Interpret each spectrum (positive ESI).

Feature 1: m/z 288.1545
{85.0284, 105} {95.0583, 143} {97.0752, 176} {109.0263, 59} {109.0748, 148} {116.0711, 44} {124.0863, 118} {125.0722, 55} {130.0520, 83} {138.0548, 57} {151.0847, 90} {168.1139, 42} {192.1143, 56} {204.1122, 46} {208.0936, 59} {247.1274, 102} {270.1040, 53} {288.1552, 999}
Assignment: Formula candidates: C12H22N3O5+, score 0.15. By mass alone: 116.0711 C5H10NO2+, 85.0284 C4H5O2+. Observed at 6.2 min.

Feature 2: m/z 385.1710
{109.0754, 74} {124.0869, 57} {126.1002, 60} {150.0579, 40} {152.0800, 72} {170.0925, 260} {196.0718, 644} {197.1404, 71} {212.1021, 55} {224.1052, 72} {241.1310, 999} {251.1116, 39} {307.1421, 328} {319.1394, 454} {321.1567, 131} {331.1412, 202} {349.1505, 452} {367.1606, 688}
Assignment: Best ion formula, uncertain: C16H25N4O7+. This ion alone may not settle the call. Observed at 6.2 min.
Assigned peaks: 367.1606 C16H23N4O6+; 349.1505 C16H21N4O5+; 331.1412 C16H19N4O4+; 321.1567 C15H21N4O4+; 319.1394 C15H19N4O4+; 241.1310 C15H17N2O+; 224.1052 C15H14NO+; 212.1021 C9H14N3O3+; 152.0800 C7H10N3O+; 126.1002 C6H12N3+; 124.0869 C6H10N3+; 109.0754 C6H9N2+

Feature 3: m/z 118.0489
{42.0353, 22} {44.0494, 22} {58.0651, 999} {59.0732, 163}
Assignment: Likely formula C4H7NO3 ([M+H]+, ion C4H8NO3+). Observed at 6.2 min.

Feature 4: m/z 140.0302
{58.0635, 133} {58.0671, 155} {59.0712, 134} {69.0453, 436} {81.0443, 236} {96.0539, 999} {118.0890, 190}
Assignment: Ion formula C4H7NNaO3+; adduct and structure open. This ion alone may not settle the call. Much of the strong signal is not assigned to this ion. Observed at 6.2 min.

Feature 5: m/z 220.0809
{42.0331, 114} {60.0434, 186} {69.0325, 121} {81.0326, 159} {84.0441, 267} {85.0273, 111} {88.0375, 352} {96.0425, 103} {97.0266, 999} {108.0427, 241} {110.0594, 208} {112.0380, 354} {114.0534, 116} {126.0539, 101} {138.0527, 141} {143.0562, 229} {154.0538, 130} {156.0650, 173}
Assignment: Best ion formula, uncertain: C8H14NO6+. Observed at 6.2 min.
Assigned peaks: 156.0650 C7H10NO3+; 138.0527 C7H8NO2+; 126.0539 C6H8NO2+; 114.0534 C5H8NO2+; 112.0380 C5H6NO2+; 110.0594 C6H8NO+; 108.0427 C6H6NO+; 97.0266 C5H5O2+; 96.0425 C5H6NO+; 88.0375 C3H6NO2+; 85.0273 C4H5O2+; 84.0441 C4H6NO+; 81.0326 C5H5O+; 69.0325 C4H5O+; 60.0434 C2H6NO+; 42.0331 C2H4N+

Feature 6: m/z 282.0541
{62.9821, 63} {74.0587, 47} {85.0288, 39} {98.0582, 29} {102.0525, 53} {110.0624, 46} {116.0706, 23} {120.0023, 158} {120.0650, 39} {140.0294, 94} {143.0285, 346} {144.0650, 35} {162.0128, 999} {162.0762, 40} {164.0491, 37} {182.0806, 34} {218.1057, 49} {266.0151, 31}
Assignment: Mass differences fit C6H10O5 to 120.0023. By mass alone: 102.0525 C4H8NO2+. Observed at 6.2 min.

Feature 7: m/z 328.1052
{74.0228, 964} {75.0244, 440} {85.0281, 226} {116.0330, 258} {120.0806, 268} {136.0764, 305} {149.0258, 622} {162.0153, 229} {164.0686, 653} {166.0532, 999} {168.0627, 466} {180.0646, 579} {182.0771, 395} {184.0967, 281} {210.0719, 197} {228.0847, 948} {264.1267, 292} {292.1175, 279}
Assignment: Mass differences fit C6H10O5 to 166.0532. By mass alone: 116.0330 C4H6NO3+, 74.0228 C2H4NO2+. Observed at 6.2 min.

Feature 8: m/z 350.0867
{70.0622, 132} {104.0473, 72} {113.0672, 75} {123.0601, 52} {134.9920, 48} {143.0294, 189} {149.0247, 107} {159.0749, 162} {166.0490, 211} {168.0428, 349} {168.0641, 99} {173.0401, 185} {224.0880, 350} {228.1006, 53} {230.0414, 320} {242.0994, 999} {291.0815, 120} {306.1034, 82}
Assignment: Unknown. Observed at 6.2 min.

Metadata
Study design: Metabolites in vinegar were profiled by UPLC-QTOF-MS.
Preparation in this study: UPLC-QTOF-MS of vinegar, positive mode.
Sample: run type: pooled QC; method: positive mode UPLC-QTOF
Project: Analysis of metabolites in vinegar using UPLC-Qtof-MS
